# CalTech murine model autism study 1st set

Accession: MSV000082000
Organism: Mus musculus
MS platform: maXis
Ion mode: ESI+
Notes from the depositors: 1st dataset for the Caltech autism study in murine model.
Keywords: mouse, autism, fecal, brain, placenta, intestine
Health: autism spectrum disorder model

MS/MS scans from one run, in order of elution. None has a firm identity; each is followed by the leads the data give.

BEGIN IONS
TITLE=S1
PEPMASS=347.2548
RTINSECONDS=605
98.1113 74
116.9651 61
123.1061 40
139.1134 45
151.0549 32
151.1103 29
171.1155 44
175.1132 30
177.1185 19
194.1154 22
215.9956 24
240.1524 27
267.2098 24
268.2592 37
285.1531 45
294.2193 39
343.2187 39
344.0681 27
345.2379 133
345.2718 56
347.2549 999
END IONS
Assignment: Ion formula probably C20H36NaO3+. This ion alone may not settle the call.

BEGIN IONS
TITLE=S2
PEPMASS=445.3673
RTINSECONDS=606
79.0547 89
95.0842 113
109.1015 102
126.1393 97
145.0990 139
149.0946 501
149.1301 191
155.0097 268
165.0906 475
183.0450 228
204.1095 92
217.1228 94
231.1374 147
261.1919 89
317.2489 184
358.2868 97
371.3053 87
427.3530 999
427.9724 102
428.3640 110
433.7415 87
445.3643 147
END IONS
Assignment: Ion formula probably C29H49O3+.

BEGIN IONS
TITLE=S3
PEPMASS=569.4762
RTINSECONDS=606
83.0859 119 C6H11+
97.1003 210 C7H13+
111.1147 84
121.0984 76
123.1163 86 C9H15+
135.1174 83
137.0967 77
147.1170 108 C11H15+
193.1584 87 C13H21O+
217.1943 197 C16H25+
235.2068 240
245.2284 89
253.2159 999 C16H29O2+
254.2178 164
263.2381 155
271.2255 806 C16H31O3+
272.2260 137
281.2470 728 C18H33O2+
282.2496 131
299.2561 611 C18H35O3+
341.3030 87 C21H41O3+
569.4774 234 precursor
END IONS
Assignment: Ion formula probably C34H65O6+.

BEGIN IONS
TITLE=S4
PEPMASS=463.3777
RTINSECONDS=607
97.1021 74
125.1320 34
149.0941 61
165.0913 702
166.0934 94
175.1128 46
177.0947 36
179.1064 31
191.1075 117
201.1310 42
205.1207 100 C13H17O2+
213.1293 32
219.1374 72 C14H19O2+
231.1357 58
345.2828 41
399.3240 43 C27H43O2+ loss of C2H8O2
407.2341 32
427.3560 999 C29H47O2+ loss of 2 H2O
428.3622 171
429.3546 43
445.3695 82
461.3192 36
END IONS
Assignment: Composition C29H51O4+; not identified further. A better scan would help confirm this.

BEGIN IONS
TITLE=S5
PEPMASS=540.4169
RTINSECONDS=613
142.0257 999 C2H9NO4P+
397.3797 139
538.3853 84
540.4171 109 precursor
END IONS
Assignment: Likely formula C31H58NO4P ([M+H]+, ion C31H59NO4P+).
Structure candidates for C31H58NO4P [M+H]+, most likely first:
CCC(CCC(C)C1CCC2C3CCC4CC(OP(=O)(O)OCCN)CCC4(C)C3CCC12C)C(C)C 0.48
other 0.52

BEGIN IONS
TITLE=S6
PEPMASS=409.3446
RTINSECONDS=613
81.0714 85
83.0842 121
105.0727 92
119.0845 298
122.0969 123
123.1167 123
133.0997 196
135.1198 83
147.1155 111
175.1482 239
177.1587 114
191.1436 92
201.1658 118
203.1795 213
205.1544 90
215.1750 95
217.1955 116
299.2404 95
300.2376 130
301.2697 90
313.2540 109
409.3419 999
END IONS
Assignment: Fragments with one fitting formula: 123.1167 C9H15+, 119.0845 C9H11+.

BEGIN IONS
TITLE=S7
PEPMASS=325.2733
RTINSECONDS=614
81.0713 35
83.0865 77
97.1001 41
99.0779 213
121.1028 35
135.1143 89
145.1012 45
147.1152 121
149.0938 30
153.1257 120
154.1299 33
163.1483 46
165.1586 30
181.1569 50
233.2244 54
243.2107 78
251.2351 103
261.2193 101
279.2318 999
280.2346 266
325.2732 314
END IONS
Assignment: Composition C20H37O3+; not identified further. A better scan would help confirm this.

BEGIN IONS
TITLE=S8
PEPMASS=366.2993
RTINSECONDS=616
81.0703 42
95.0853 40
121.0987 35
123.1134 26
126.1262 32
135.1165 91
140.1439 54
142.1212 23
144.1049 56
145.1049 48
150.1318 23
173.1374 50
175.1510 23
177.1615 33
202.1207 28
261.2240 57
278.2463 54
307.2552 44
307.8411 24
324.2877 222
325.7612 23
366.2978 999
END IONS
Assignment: Composition C22H40NO3+; not identified further.

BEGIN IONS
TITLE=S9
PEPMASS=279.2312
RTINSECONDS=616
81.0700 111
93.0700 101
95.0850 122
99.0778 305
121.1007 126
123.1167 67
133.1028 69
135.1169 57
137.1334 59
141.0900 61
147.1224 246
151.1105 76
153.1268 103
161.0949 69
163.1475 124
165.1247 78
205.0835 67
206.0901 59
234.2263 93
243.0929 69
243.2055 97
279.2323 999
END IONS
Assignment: Composition C18H31O2+; not identified further.

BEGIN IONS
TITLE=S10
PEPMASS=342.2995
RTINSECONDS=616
81.0701 81 C6H9+
95.0859 180 C7H11+
99.0798 381 C6H11O+
107.0855 67 C8H11+
109.1002 90 C8H13+
111.0793 70 C7H11O+
119.0862 54
121.0991 70
145.0963 114
149.1288 134
161.1315 89 C12H17+
163.1499 74
219.2054 93
243.2052 113
261.2186 250
262.2251 63
279.2313 999 C18H31O2+ loss of C2H9NO
280.2358 153
307.2584 398
308.2645 74
325.2683 78
326.2780 150
END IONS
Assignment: Tentatively the lipid FA 20:2;O (C20H36O3, [M+NH4]+).

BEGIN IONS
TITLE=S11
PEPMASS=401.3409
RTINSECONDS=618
83.0844 52 C6H11+
95.0877 44
111.1175 36
127.1520 38
137.0591 999 C8H9O2+
149.0961 43 C10H13O+
151.0735 69
159.0775 33
163.0746 131 C10H11O2+
173.0954 249 C12H13O+
174.1017 44
175.1115 77 C12H15O+
177.0897 309 C11H13O2+
178.0925 32
191.1067 492 C12H15O2+
201.1261 31
227.1439 60
275.2019 70
381.3179 104
382.3099 57
399.3259 265
401.3428 156 precursor
END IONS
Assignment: Likely formula C27H44O2 ([M+H]+, ion C27H45O2+). Likely class: Prenol lipids.
Structure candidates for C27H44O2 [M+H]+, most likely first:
CC(=CCCC(C)CCCC1(C)CCc2cc(O)cc(C)c2O1)CCCC(C)C 0.30
C=C(CCCC(C)CCCC(C)CCCC(C)C)CCC1=CC(=O)C=C(C)C1=O 0.05
other 0.65

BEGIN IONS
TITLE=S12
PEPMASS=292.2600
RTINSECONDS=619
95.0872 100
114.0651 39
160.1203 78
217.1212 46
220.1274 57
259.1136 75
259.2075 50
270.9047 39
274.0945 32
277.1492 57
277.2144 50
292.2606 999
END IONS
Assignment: Ion formula probably C17H35NNaO+. This ion alone may not settle the call.

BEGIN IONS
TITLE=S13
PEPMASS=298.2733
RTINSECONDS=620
83.0843 40 C6H11+
85.1003 61 C6H13+
89.0582 71
103.0747 77 C5H11O2+
109.1006 50 C8H13+
135.1142 32
219.2075 40
228.2282 110
239.2375 186
240.2390 59
257.2466 999 C16H33O2+ loss of C2H3N
258.2528 147
259.2562 32
275.2560 264
276.2619 70
296.2897 34
END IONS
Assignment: Ion formula probably C18H36NO2+. This ion alone may not settle the call.

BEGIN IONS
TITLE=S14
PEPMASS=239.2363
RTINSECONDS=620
81.0693 561 C6H9+
83.0866 393
85.0995 459
86.1036 82
95.0846 999 C7H11+
97.0986 188
107.0496 110
109.1010 715 C8H13+
111.1193 89
113.1327 178 C8H17+
123.1148 270
125.1282 171
137.1315 92 C10H17+
138.1313 113
139.1468 106 C10H19+
151.1460 99
165.1632 86 C12H21+ loss of C4H10O
166.1673 106
172.0899 82
223.1330 113
223.8729 89
239.2387 472 precursor
END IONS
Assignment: Composition C16H31O+; not identified further. A better scan would help confirm this.
Structure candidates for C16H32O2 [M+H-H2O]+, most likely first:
Palmitic acid, CCCCCCCCCCCCCCCC(=O)O 0.47
2,3-dimethyltetradecanoic acid, CCCCCCCCCCCC(C)C(C)C(=O)O 0.05
other 0.48

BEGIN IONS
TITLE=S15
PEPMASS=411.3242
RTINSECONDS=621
97.0010 32
125.1289 40
130.0763 29
145.0996 40 C11H13+
147.0793 30 C10H11O+
159.0803 42 C11H11O+
171.0800 32 C12H11O+
173.0956 393 C12H13O+
174.0955 69
175.1109 110 C12H15O+
191.1065 505 C12H15O2+
192.1095 40
201.1240 60
213.1263 66 C15H17O+
215.1436 65
227.1387 33
229.1616 29
267.1757 41
323.2382 48
393.3162 133
394.3274 36
411.3244 999 precursor
END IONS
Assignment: Composition C28H43O2+; not identified further. A better scan would help confirm this.
Structure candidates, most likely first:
Ergosterol peroxide, CC(C)C(C)C=CC(C)C1CCC2C1(C)CCC1C23C=CC2(CC(O)CCC12C)OO3 as [M+H-H2O]+ 0.23
3beta,5alpha-dihydroxyergosta-7,22-dien-6-one, CC(C)C(C)C=CC(C)C1CCC2C3=CC(=O)C4(O)CC(O)CCC4(C)C3CCC21C as [M+H-H2O]+ 0.06
beta-Tocotrienol, CC(C)=CCCC(C)=CCCC(C)=CCCC1(C)CCc2c(C)c(O)cc(C)c2O1 as [M+H]+ 0.04
(6alpha,22E)-6-Hydroxy-4,7,22-ergostatrien-3-one, CC(C)C(C)C=CC(C)C1CCC2C3=CC(O)C4=CC(=O)CCC4(C)C3CCC21C as [M+H]+ 0.03
other 0.64

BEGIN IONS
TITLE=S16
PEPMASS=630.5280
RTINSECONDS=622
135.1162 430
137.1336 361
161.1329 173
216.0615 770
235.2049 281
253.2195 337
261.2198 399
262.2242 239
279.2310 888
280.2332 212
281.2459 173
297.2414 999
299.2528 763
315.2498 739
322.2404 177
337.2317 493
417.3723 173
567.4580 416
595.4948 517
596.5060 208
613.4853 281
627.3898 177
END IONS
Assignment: Ion formula probably C36H72NO7+.

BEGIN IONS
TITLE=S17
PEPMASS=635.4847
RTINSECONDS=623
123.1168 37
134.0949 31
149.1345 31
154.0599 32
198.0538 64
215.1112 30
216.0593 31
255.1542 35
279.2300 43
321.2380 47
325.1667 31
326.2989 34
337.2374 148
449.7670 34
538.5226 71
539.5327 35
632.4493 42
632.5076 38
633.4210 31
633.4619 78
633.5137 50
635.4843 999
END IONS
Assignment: Ion formula probably C36H68NaO7+.

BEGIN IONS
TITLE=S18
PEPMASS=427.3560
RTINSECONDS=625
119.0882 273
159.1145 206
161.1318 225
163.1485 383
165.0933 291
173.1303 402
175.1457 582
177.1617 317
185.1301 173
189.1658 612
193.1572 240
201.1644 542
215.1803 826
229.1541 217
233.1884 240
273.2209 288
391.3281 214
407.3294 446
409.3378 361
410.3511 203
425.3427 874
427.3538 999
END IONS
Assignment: Ion formula probably C29H47O2+. A better scan would help confirm this.

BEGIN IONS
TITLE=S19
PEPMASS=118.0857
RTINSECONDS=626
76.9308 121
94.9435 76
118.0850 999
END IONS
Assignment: Ion formula probably C5H12NO2+. A better scan would help confirm this.

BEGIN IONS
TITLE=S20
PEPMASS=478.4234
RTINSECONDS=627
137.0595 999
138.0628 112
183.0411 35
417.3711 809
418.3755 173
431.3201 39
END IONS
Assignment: Fragments with one fitting formula: 137.0595 C8H9O2+. Ranked ion formulas (unconfirmed): C30H56NO3+ 0.44.

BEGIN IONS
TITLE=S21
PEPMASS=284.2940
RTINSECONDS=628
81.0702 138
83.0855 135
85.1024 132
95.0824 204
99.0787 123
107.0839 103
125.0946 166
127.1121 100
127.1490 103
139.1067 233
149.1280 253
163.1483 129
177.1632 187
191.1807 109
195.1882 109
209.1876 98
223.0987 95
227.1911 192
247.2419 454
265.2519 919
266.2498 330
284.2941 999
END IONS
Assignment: Ion formula probably C18H38NO+. Some main peaks are unassigned, so the spectrum may be mixed.

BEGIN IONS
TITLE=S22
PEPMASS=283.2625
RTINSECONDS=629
83.0854 351 C6H11+
107.0855 227 C8H11+
113.1317 245 C8H17+
115.0746 171 C6H11O2+
121.0997 245 C9H13+
125.0967 454
125.1321 171 C9H17+
129.0875 192
135.1132 318
149.1310 530 C11H17+
153.1276 345 C10H17O+
167.1396 221
177.1630 218
181.1579 253 C12H21O+
191.1794 274
199.1720 197
227.2029 224
247.2413 813 C18H31+ loss of 2 H2O
248.2423 192
265.2513 999 C18H33O+ loss of H2O
266.2525 321
283.2623 460 precursor
END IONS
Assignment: Composition C18H35O2+; not identified further. A better scan would help confirm this.
